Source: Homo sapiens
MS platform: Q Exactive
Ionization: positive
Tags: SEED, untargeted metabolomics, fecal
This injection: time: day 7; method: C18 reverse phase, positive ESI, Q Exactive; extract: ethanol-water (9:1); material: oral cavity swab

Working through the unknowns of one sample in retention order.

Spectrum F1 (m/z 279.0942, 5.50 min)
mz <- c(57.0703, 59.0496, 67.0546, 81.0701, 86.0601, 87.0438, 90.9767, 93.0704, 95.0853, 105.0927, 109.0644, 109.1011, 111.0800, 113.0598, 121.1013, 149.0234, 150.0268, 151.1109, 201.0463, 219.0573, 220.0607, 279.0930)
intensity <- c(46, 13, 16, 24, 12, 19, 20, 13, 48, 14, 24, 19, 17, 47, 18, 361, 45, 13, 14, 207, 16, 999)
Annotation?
Ion formula probably C18H16OP+.

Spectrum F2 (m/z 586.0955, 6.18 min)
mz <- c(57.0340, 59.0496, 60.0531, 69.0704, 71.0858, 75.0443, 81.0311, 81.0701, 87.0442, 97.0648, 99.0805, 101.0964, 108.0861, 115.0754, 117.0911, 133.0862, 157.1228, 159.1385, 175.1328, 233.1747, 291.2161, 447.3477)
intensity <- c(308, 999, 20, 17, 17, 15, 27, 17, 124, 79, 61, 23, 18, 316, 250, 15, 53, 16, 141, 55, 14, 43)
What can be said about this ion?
Fragments with one fitting formula: 157.1228 C9H17O2+, 87.0442 C4H7O2+, 59.0496 C3H7O+, 57.0340 C3H5O+.

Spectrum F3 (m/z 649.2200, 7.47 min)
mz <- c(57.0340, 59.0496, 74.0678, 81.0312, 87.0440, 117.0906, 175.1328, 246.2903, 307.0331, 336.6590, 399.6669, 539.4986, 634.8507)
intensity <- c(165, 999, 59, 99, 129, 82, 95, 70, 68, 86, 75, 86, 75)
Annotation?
Fragments with one fitting formula: 87.0440 C4H7O2+, 59.0496 C3H7O+, 57.0340 C3H5O+.
